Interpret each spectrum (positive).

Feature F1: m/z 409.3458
105.070:80 <C8H9+>,107.085:69 <C8H11+>,109.101:70 <C8H13+>
119.085:100 <C9H11+>,121.102:41 <C9H13+>,133.101:89 <C10H13+>
145.064:42 <C10H9O+>,145.101:61 <C11H13+>,156.092:40
159.114:55
Interpretation: Best ion formula, uncertain: C29H45O+. Another ion of the same compound would help confirm this. Estimated probability 0.51. Observed at 748 s.

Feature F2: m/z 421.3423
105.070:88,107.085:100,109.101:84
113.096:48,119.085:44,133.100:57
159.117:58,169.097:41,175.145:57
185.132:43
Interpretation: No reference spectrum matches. Tentative formulas, best first: C25H45N2O3+ (82% of fragment height). If right, neutral C25H44N2O3, [M+H]+. If C25H45N2O3+: fragment formulas: 185.132 C14H17+, 169.097 C8H13N2O2+, 159.117 C12H15+, 133.100 C10H13+, 119.085 C9H11+, 113.096 C7H13O+, 109.101 C8H13+, 107.085 C8H11+, 105.070 C8H9+. Observed at 749 s.

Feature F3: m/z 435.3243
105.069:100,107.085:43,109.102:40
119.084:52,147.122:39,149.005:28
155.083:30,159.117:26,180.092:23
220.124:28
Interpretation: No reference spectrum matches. No confident formula. Fragments with one fitting formula: 159.117 C12H15+, 109.102 C8H13+, 107.085 C8H11+, 105.069 C8H9+. Observed at 749 s.

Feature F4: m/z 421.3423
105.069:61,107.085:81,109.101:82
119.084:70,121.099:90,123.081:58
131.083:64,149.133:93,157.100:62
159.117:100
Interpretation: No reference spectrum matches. Tentative formulas, best first: C25H45N2O3+ (74% of fragment height). Fragments with one fitting formula: 159.117 C12H15+, 149.133 C11H17+, 123.081 C8H11O+, 109.101 C8H13+, 105.069 C8H9+. Observed at 750 s.

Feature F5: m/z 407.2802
105.069:100 <C8H9+>,107.085:91 <C8H11+>,109.101:67 <C8H13+>
121.065:57 <C8H9O+>,121.101:77 <C9H13+>,123.078:54
153.088:48,159.117:58 <C12H15+>,181.104:50
213.159:57
Interpretation: Best ion formula, uncertain: C24H39O5+. Estimated probability 0.81. Observed at 750 s.

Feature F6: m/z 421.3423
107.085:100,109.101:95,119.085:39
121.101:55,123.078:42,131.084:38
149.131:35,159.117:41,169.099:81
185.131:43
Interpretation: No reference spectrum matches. No confident formula. Fragments with one fitting formula: 121.101 C9H13+, 109.101 C8H13+. Observed at 751 s.

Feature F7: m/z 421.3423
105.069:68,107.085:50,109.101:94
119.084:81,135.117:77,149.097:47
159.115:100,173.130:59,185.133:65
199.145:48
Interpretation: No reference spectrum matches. Tentative formulas, best first: C25H45N2O3+ (69% of fragment height). Fragments with one fitting formula: 135.117 C10H15+, 109.101 C8H13+, 107.085 C8H11+, 105.069 C8H9+. Observed at 752 s.

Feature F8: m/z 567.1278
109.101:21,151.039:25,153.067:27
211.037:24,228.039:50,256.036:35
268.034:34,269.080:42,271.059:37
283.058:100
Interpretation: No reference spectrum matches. No confident formula. Fragments with one fitting formula: 109.101 C8H13+. Observed at 752 s.

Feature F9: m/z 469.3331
105.070:39 <C8H9+>,107.085:100 <C8H11+>,109.102:66 <C8H13+>
113.059:34 <C6H9O2+>,119.084:76 <C9H11+>,121.101:50 <C9H13+>
131.083:54,173.132:40 <C13H17+>,185.133:33 <C14H17+>
187.146:48 <C14H19+>
Interpretation: Best ion formula, uncertain: C30H45O4+. Estimated probability 0.80. Observed at 754 s.

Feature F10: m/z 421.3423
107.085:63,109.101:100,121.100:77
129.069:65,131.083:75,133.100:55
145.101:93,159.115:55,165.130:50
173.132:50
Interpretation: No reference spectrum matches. Tentative formulas, best first: C25H45N2O3+ (73% of fragment height). Fragments with one fitting formula: 173.132 C13H17+, 145.101 C11H13+, 133.100 C10H13+, 109.101 C8H13+. Observed at 755 s.

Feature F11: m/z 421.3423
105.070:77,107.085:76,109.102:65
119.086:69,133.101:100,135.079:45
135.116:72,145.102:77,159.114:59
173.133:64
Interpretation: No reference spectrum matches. Tentative formulas, best first: C25H45N2O3+ (73% of fragment height). Fragments with one fitting formula: 145.102 C11H13+, 133.101 C10H13+, 119.086 C9H11+, 109.102 C8H13+, 107.085 C8H11+, 105.070 C8H9+. Observed at 757 s.

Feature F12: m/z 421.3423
107.085:100 <C8H11+>,109.100:67 <C8H13+>,121.100:35 <C9H13+>
133.100:60 <C10H13+>,147.116:52 <C11H15+>,159.118:70
169.100:35 <C13H13+>,171.115:61,174.139:36
225.161:36 <C17H21+>
Interpretation: Best ion formula, uncertain: C30H45O+. Another ion of the same compound would help confirm this. Estimated probability 0.65. Observed at 758 s.

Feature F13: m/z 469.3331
105.070:51 <C8H9+>,107.084:79 <C8H11+>,109.101:62 <C8H13+>
119.085:63 <C9H11+>,121.100:100 <C9H13+>,133.100:46 <C10H13+>
135.117:47 <C10H15+>,147.115:80 <C11H15+>,177.163:61 <C13H21+>
191.179:45 <C14H23+>
Interpretation: Best ion formula, uncertain: C30H45O4+. Estimated probability 0.58. Observed at 759 s.

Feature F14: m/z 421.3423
105.069:29 <C8H9+>,107.047:30,107.085:100 <C8H11+>
109.102:67 <C8H13+>,119.084:69 <C9H11+>,123.116:52 <C9H15+>
133.101:40 <C10H13+>,145.102:56 <C11H13+>,157.100:29 <C12H13+>
238.170:29
Interpretation: Best ion formula, uncertain: C30H45O+. Another ion of the same compound would help confirm this. Estimated probability 0.62. Observed at 760 s.

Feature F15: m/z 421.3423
105.069:59 <C8H9+>,107.084:67 <C8H11+>,109.100:79 <C8H13+>
119.084:100 <C9H11+>,123.117:53 <C9H15+>,133.101:58 <C10H13+>
145.102:76 <C11H13+>,157.101:59 <C12H13+>,171.114:62
173.132:50 <C13H17+>
Interpretation: Best ion formula, uncertain: C30H45O+. Another ion of the same compound would help confirm this. Estimated probability 0.71. Observed at 761 s.

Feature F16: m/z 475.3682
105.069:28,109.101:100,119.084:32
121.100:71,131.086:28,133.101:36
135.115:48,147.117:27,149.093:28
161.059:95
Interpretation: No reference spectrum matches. No confident formula. Fragments with one fitting formula: 147.117 C11H15+, 133.101 C10H13+, 131.086 C10H11+, 109.101 C8H13+, 105.069 C8H9+. Observed at 761 s.

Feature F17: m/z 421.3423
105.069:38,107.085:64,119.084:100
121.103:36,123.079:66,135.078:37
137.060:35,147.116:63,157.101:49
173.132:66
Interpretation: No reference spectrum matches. Tentative formulas, best first: C25H45N2O3+ (74% of fragment height). Fragments with one fitting formula: 173.132 C13H17+, 157.101 C12H13+, 107.085 C8H11+. Observed at 762 s.

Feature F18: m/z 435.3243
105.069:78 <C8H9+>,107.085:50 <C8H11+>,117.070:40 <C9H9+>
121.066:40 <C8H9O+>,121.101:72 <C9H13+>,133.101:91 <C10H13+>
135.115:54 <C10H15+>,145.102:100 <C11H13+>,152.070:43
185.133:60 <C14H17+>
Interpretation: Best ion formula, uncertain: C30H43O2+. Another ion of the same compound would help confirm this. Estimated probability 0.82. Observed at 763 s.

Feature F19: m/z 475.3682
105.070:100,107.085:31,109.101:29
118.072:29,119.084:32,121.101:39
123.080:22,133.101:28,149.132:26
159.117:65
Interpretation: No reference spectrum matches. No confident formula. Fragments with one fitting formula: 159.117 C12H15+, 149.132 C11H17+, 133.101 C10H13+, 121.101 C9H13+, 109.101 C8H13+, 107.085 C8H11+, 105.070 C8H9+. Observed at 764 s.

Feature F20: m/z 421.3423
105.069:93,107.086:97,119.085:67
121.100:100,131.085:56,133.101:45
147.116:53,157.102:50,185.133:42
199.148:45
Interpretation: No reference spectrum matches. Tentative formulas, best first: C25H45N2O3+ (84% of fragment height). If right, neutral C25H44N2O3, [M+H]+. If C25H45N2O3+: main product ions: 199.148 C15H19+, 185.133 C14H17+, 157.102 C12H13+, 147.116 C11H15+, 133.101 C10H13+, 131.085 C10H11+, 121.100 C9H13+, 119.085 C9H11+, 107.086 C8H11+, 105.069 C8H9+. Observed at 765 s.

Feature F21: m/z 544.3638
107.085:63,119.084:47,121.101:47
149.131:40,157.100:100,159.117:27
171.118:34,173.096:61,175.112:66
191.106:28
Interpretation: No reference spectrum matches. Tentative formulas, best first: C32H50NO6+ (88% of fragment height). If C32H50NO6+: fragment formulas: 191.106 C12H15O2+, 175.112 C12H15O+, 173.096 C12H13O+, 159.117 C12H15+, 157.100 C12H13+, 149.131 C11H17+, 121.101 C9H13+, 119.084 C9H11+, 107.085 C8H11+. Observed at 765 s.

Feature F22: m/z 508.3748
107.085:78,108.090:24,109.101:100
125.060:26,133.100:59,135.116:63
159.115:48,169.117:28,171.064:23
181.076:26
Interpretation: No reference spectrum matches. Tentative formulas, best first: C26H55NO6P+ (87% of fragment height); C28H50N3O5+ (87% of fragment height). Fragments with one fitting formula: 133.100 C10H13+, 109.101 C8H13+, 107.085 C8H11+. Observed at 766 s.

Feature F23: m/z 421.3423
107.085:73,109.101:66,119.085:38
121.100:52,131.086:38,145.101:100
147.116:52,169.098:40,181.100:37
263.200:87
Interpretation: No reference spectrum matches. Tentative formulas, best first: C25H45N2O3+ (78% of fragment height). Fragments with one fitting formula: 145.101 C11H13+, 131.086 C10H11+, 109.101 C8H13+. Observed at 767 s.

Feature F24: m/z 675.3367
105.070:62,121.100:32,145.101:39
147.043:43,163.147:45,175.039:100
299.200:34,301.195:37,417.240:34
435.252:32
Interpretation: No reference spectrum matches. No confident formula. Fragments with one fitting formula: 145.101 C11H13+, 105.070 C8H9+. Observed at 769 s.

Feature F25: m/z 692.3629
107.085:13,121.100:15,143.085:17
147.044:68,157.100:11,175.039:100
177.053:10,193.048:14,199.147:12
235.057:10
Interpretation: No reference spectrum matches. No confident formula. Fragments with one fitting formula: 107.085 C8H11+. Observed at 769 s.

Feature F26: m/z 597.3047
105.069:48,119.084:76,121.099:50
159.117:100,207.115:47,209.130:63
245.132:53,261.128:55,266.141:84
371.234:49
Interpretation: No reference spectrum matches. Tentative formulas, best first: C27H50O12P+ (100% of fragment height). Fragments with one fitting formula: 159.117 C12H15+. Observed at 770 s.

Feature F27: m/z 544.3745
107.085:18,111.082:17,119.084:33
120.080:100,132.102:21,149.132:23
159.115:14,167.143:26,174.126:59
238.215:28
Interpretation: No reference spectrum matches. Tentative formulas, best first: C27H56NNaO6P+ (91% of fragment height). Fragments with one fitting formula: 149.132 C11H17+. Observed at 771 s.

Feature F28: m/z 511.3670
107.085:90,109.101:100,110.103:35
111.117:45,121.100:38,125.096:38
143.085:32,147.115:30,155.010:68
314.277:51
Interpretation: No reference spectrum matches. No confident formula. Fragments with one fitting formula: 111.117 C8H15+, 109.101 C8H13+, 107.085 C8H11+. Observed at 772 s.

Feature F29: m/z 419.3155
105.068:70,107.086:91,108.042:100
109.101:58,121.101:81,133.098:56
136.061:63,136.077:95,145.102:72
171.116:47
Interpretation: Best ion formula, uncertain: C26H43O4+. Some main peaks are unassigned, so the spectrum may be mixed. Observed at 773 s.

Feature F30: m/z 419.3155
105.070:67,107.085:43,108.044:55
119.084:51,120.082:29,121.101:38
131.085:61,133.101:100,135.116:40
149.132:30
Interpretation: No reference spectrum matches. No confident formula. Fragments with one fitting formula: 149.132 C11H17+, 133.101 C10H13+, 131.085 C10H11+, 121.101 C9H13+, 105.070 C8H9+. Observed at 774 s.

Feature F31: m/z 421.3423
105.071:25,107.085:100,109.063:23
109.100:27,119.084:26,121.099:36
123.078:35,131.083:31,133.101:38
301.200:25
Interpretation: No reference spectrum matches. Tentative formulas, best first: C25H45N2O3+ (70% of fragment height). Fragments with one fitting formula: 133.101 C10H13+, 107.085 C8H11+. Observed at 776 s.

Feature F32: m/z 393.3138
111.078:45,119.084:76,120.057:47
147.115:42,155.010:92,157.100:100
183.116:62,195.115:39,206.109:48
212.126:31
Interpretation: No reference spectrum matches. No confident formula. Observed at 777 s.

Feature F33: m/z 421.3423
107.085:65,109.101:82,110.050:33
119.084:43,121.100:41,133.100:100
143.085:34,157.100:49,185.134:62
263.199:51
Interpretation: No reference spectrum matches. Tentative formulas, best first: C25H45N2O3+ (74% of fragment height). Fragments with one fitting formula: 143.085 C11H11+, 109.101 C8H13+. Observed at 778 s.

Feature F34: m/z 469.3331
105.070:48 <C8H9+>,107.085:100 <C8H11+>,109.098:56
115.074:31 <C6H11O2+>,133.101:43 <C10H13+>,147.116:50 <C11H15+>
151.109:31,169.100:38 <C13H13+>,189.054:32 <C11H9O3+>
215.178:30 <C16H23+>
Interpretation: Best ion formula, uncertain: C30H45O4+. Estimated probability 0.54. Observed at 779 s.

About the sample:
Species: Oldenlandia diffusa
Mass spectrometer: 6545 Q-TOF LC/MS
Preparation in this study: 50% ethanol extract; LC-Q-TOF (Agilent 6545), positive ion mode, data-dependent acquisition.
Material: herbal medicine (traditional Chinese medicine) extract
Extract: 50% ethanol
Project: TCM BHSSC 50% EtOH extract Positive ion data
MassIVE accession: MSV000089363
